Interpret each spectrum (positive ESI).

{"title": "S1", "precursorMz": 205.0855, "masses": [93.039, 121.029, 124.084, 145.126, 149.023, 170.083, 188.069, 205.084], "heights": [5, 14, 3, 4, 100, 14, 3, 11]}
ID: Best ion formula, uncertain: C12H13O3+. Possibly formed in the source. Confidence 0.83. It comes off at 1.6 min.
Annotated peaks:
  121.029 C7H5O2+
  149.023 C8H5O3+
  205.084 C12H13O3+ (precursor)

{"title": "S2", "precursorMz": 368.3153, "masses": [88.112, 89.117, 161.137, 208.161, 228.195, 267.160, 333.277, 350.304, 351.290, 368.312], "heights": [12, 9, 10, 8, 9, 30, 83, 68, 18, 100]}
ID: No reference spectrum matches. No confident formula. Precursor loses NH3 to 351.290, H2O to 350.304, H2O + NH3 to 333.277. Small ions: 88.112 C5H14N+. It comes off at 1.6 min.

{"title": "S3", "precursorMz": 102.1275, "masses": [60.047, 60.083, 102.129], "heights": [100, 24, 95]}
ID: Best ion formula, uncertain: C6H16N+. It comes off at 1.6 min.

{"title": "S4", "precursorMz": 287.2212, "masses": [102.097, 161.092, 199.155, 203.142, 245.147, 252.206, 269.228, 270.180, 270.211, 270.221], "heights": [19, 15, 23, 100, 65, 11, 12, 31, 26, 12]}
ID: Best ion formula, uncertain: C16H31O4+. It comes off at 1.6 min.

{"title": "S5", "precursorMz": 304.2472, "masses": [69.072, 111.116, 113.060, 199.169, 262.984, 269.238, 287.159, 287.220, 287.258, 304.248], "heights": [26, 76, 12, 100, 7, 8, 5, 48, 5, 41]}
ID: Best ion formula, uncertain: C16H34NO4+. Another ion of the same compound would help confirm this. Confidence 0.68. It comes off at 1.6 min.
Annotated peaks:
  111.116 C8H15+
  113.060 C6H9O2+
  199.169 C12H23O2+
  287.220 C16H31O4+
  304.248 C16H34NO4+ (precursor)

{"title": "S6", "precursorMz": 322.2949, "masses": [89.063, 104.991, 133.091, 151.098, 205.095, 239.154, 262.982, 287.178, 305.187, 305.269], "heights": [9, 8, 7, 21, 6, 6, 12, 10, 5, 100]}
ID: Best ion formula, uncertain: C17H40NO4+. The call may need more than this one scan. Confidence 0.67. It comes off at 1.6 min.
Annotated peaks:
  305.269 C17H37O4+
Ranked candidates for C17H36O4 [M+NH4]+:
  2-[2-(2-undecoxyethoxy)ethoxy]ethanol, CCCCCCCCCCCOCCOCCOCCO: 0.44
  other: 0.56

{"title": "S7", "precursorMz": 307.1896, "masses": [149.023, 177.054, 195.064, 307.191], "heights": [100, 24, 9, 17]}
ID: [M+H]+ of C18H26O4; a weak lead is 2-O-(3-methylbutyl) 1-O-pentyl benzene-1,2-dicarboxylate, CCCCCOC(=O)c1ccccc1C(=O)OCCC(C)C or something close to it. Likely class: Benzene and substituted derivatives. Confidence 0.51. It comes off at 1.7 min.
Annotated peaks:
  149.023 C8H5O3+
  177.054 C10H9O3+
  307.191 C18H27O4+ (precursor)

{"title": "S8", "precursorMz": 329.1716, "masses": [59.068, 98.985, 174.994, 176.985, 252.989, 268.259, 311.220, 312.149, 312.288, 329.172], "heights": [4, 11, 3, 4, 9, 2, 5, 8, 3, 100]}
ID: Ion formula C18H26NaO4+; adduct and structure open. Another ion of the same compound would help confirm this. It comes off at 1.7 min.

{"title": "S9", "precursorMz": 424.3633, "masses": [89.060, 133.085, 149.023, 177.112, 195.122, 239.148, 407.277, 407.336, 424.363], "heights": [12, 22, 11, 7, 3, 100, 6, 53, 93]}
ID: Likely Laureth-5, CCCCCCCCCCCCOCCOCCOCCOCCOCCO or a close isomer (C22H46O6, [M+NH4]+). Likely class: Organooxygen compounds. Confidence 0.78. It comes off at 1.7 min.
Annotated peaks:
  239.148 C10H23O6+
  407.336 C22H47O6+
  424.363 C22H50NO6+ (precursor)
Ranked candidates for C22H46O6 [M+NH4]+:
  Laureth-5, CCCCCCCCCCCCOCCOCCOCCOCCOCCO: 0.78
  CCCCCCCCCCC(C)OCCOCCOCCOCCOCCO: 0.04
  other: 0.18

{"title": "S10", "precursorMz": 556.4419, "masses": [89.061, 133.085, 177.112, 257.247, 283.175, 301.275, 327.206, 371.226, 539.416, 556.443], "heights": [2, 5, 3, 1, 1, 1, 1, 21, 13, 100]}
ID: Likely Octaethylene glycol monododecyl ether, CCCCCCCCCCCCOCCOCCOCCOCCOCCOCCOCCOCCO or a close isomer (C28H58O9, [M+NH4]+). Likely class: Organooxygen compounds. Confidence 0.71. It comes off at 1.7 min.
Annotated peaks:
  177.112 C8H17O4+
  257.247 C16H33O2+
  371.226 C16H35O9+
  539.416 C28H59O9+
  556.443 C28H62NO9+ (precursor)
Ranked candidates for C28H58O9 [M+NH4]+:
  Octaethylene glycol monododecyl ether, CCCCCCCCCCCCOCCOCCOCCOCCOCCOCCOCCOCCO: 0.71
  other: 0.29

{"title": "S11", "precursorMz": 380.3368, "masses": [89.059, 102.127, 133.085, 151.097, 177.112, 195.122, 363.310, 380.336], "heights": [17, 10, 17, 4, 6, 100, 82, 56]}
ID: Likely 3,6,9,12-Tetraoxatetracosan-1-ol, CCCCCCCCCCCCOCCOCCOCCOCCO or a close isomer (C20H42O5, [M+NH4]+). Likely class: Organooxygen compounds. Confidence 0.79. It comes off at 1.7 min.
Annotated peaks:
  195.122 C8H19O5+
  363.310 C20H43O5+
  380.336 C20H46NO5+ (precursor)
Ranked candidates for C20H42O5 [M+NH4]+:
  3,6,9,12-Tetraoxatetracosan-1-ol, CCCCCCCCCCCCOCCOCCOCCOCCO: 0.79
  2-[2-[2-[2-(3-methylundecoxy)ethoxy]ethoxy]ethoxy]ethanol, CCCCCCCCC(C)CCOCCOCCOCCOCCO: 0.04
  other: 0.17

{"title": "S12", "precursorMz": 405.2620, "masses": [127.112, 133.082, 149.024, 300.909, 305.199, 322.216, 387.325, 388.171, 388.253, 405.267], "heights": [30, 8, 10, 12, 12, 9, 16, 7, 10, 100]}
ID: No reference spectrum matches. No confident formula. Small ions: 127.112 C8H15O+. It comes off at 1.8 min.

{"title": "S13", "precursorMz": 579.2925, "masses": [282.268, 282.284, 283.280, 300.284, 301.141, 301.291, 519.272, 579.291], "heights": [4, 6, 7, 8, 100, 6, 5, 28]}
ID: Ion formula C32H44NaO8+; adduct and structure open. A better scan would help confirm this. Confidence 0.95. It comes off at 1.8 min.
Annotated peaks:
  519.272 C30H40NaO6+
  579.291 C32H44NaO8+ (precursor)

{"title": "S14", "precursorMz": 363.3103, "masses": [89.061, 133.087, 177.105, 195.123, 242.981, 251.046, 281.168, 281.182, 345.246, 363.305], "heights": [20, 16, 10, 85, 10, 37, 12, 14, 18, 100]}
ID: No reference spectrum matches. No confident formula. Small ions: 133.087 C6H13O3+, 89.061 C4H9O2+. Commonly read as 133.087 (polyethylene glycol unit), 89.061 (polyethylene glycol unit), though other structures fit. It comes off at 1.8 min.

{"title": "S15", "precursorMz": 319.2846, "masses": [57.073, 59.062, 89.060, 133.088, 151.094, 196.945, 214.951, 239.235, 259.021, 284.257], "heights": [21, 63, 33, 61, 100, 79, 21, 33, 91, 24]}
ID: Best ion formula, uncertain: C18H39O4+. A better scan would help confirm this. It comes off at 1.8 min.

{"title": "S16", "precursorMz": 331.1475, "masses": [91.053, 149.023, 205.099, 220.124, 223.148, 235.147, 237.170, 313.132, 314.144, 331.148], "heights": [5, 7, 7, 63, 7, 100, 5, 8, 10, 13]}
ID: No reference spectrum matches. Tentative formulas, best first: C18H23N2O2S+ (score 0.52, explains 63%). If right, neutral C18H22N2O2S, [M+H]+. If C18H23N2O2S+: assigned ions: 235.147 C18H19+, 223.148 C17H19+, 91.053 C7H7+. It comes off at 1.9 min.

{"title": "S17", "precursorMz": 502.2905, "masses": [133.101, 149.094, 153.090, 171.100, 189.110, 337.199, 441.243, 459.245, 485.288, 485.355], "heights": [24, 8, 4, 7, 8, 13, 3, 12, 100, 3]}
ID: Tentatively the lipid LPE 18:1 (C23H46NO7P, [M+Na]+). A better scan would help confirm this. Confidence 0.55. It comes off at 1.9 min.
Annotated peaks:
  133.101 C10H13+
  149.094 C8H14NaO+
  171.100 C7H16NaO3+
  459.245 C21H41NaO7P+

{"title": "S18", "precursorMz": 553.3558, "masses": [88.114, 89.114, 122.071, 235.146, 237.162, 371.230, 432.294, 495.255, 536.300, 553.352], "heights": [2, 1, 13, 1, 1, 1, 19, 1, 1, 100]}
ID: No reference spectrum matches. Tentative formulas, best first: C26H50N4NaO7+ (score 0.14, explains 67%). Small ions: 122.071 C6H8N3+. It comes off at 1.9 min.

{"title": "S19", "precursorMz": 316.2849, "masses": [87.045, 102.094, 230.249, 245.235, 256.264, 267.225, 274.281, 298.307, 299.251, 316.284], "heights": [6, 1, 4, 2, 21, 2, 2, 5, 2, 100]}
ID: Ion formula C18H38NO3+; adduct and structure open. A better scan would help confirm this. Confidence 0.97. It comes off at 2.0 min.
Annotated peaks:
  87.045 C4H7O2+
  230.249 C14H32NO+
  256.264 C16H34NO+
  316.284 C18H38NO3+ (precursor)

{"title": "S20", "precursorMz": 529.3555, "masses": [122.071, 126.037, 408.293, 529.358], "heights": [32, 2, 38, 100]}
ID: Likely formula C30H49N4O2S ([M]+, ion C30H49N4O2S+). Likely class: Diazines. Confidence 0.88. It comes off at 2.0 min.
Annotated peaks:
  122.071 C6H8N3+
  126.037 C6H8NS+
  408.293 C24H42NO2S+
  529.358 C30H49N4O2S+ (precursor)
Ranked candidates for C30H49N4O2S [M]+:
  CCCCCCCCC=CCCCCCCCC(=O)OCCc1sc[n+](Cc2cnc(C)nc2N)c1C (in silico): 0.14
  other: 0.86

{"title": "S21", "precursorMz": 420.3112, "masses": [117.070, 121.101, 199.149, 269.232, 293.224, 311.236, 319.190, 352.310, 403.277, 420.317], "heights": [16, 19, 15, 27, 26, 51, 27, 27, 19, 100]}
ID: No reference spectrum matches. No confident formula. Small ions: 121.101 C9H13+, 117.070 C9H9+. It comes off at 2.1 min.

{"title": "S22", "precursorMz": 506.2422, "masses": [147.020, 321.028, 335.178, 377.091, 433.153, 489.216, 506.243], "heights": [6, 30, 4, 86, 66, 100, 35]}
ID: Likely formula C23H38O7P2 ([M+NH4]+, ion C23H42NO7P2+). Confidence 0.81. It comes off at 2.1 min.
Annotated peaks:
  147.020 C5H8O3P+
  321.028 C11H15O7P2+
  377.091 C15H23O7P2+
  433.153 C19H31O7P2+
  489.216 C23H39O7P2+
  506.243 C23H42NO7P2+ (precursor)
Ranked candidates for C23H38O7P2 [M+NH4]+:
  CC(C)(C)c1cc(C(C)(C)C)c(OP2OCC3(CO2)COP(=O)(O)OC3)c(C(C)(C)C)c1 (in silico): 0.18
  other: 0.82

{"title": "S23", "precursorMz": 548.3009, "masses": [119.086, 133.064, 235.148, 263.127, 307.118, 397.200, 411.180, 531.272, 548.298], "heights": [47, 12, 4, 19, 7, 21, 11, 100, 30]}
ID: Likely formula C33H38O6 ([M+NH4]+, ion C33H42NO6+). Confidence 0.90. It comes off at 2.1 min.
Annotated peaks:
  119.086 C9H11+
  133.064 C9H9O+
  235.148 C18H19+
  263.127 C15H19O4+
  307.118 C16H19O6+
  397.200 C24H29O5+
  411.180 C24H27O6+
  531.272 C33H39O6+
  548.298 C33H42NO6+ (precursor)

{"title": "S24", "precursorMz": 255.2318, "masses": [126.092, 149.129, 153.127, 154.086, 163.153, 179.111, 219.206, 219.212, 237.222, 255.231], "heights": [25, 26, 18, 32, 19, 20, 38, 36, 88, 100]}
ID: Ion formula C16H31O2+; adduct and structure open. It comes off at 2.1 min.

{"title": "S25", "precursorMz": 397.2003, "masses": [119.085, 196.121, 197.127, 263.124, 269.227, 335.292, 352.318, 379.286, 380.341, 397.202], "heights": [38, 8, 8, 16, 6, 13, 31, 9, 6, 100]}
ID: Best ion formula, uncertain: C24H29O5+. It comes off at 2.1 min.

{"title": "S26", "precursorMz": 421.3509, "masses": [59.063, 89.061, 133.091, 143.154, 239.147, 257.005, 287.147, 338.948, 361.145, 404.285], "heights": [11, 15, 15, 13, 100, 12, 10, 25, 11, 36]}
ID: Best ion formula, uncertain: C23H49O6+. Another ion of the same compound would help confirm this. It comes off at 2.1 min.

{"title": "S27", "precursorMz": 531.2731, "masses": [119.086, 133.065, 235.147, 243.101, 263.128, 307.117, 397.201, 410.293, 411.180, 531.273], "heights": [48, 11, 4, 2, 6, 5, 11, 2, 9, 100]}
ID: Best ion formula, uncertain: C33H39O6+. Another ion of the same compound would help confirm this. Confidence 0.86. It comes off at 2.1 min.
Annotated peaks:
  119.086 C9H11+
  133.065 C9H9O+
  235.147 C18H19+
  243.101 C15H15O3+
  263.128 C15H19O4+
  307.117 C16H19O6+
  397.201 C24H29O5+
  411.180 C24H27O6+
  531.273 C33H39O6+ (precursor)

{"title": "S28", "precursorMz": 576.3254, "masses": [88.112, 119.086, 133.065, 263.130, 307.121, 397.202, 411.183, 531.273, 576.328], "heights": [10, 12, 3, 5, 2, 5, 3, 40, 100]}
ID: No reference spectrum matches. No confident formula. Small ions: 119.086 C9H11+, 88.112 C5H14N+. It comes off at 2.1 min.

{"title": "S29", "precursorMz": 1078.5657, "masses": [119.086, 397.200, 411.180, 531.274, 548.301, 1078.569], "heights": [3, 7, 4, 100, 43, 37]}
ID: Best ion formula, uncertain: C66H80NO12+. Another ion of the same compound would help confirm this. Some main peaks are unassigned, so the spectrum may be mixed. It comes off at 2.2 min.

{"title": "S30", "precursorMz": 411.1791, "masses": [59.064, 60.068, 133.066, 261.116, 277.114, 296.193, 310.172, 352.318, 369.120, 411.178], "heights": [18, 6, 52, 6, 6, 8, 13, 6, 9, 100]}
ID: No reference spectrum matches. No confident formula. It comes off at 2.2 min.

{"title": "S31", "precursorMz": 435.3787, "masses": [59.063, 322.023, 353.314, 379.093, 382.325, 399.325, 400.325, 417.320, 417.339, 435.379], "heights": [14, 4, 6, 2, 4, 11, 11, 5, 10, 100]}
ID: Ion formula C23H51N2O5+; adduct and structure open. Another ion of the same compound would help confirm this. It comes off at 2.2 min.

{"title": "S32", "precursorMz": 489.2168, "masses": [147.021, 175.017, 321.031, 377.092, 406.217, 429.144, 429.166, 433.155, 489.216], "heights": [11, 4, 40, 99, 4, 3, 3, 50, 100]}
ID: Best ion formula, uncertain: C23H39O7P2+. Another ion of the same compound would help confirm this. Confidence 0.65. It comes off at 2.2 min.
Annotated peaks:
  377.092 C15H23O7P2+
  433.155 C19H31O7P2+
  489.216 C23H39O7P2+ (precursor)

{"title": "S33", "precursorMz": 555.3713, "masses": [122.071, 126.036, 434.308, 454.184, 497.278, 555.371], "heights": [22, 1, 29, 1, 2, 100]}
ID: Best ion formula, uncertain: C32H51N4O2S+. Likely class: Diazines. Confidence 0.68. It comes off at 2.3 min.
Annotated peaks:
  122.071 C6H8N3+
  126.036 C6H8NS+
  434.308 C26H44NO2S+
  555.371 C32H51N4O2S+ (precursor)
Ranked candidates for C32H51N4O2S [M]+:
  CCCCCC=CCC=CCCCCCCCCCC(=O)OCCc1sc[n+](Cc2cnc(C)nc2N)c1C (in silico): 0.11
  CCCCCC=CCC=CCCCCCCCCCC(=O)Nc1nc(C)ncc1C[n+]1csc(CCO)c1C (in silico): 0.04
  other: 0.85

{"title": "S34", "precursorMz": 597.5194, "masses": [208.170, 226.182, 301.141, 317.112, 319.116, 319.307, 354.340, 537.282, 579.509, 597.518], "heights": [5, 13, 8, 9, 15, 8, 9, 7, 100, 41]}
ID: Best ion formula, uncertain: C35H69N2O5+. A better scan would help confirm this. Confidence 0.77. It comes off at 2.3 min.
Annotated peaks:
  208.170 C13H22NO+
  579.509 C35H67N2O4+
  597.518 C35H69N2O5+ (precursor)

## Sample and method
Sample origin: Homo sapiens
Study design: Lipidomics of HuH-7_Lok liver cells with stable overexpression of NAFLD-associated genes (TM6SF2 wild type and E167K variant) or antisense knockdown, grown in delipidated serum medium and loaded with oleic acid. The design compares variant and wild-type overexpression with vector controls, and knockdown with scrambled controls.
Run details: medium: delipidated serum DMEM; strain: HuH-7_Lok; method: positive mode QTOF; genotype: mock; treatment: BSA-oleic acid; time: 24 hours; material: cells; dose: 200 uM
Dataset: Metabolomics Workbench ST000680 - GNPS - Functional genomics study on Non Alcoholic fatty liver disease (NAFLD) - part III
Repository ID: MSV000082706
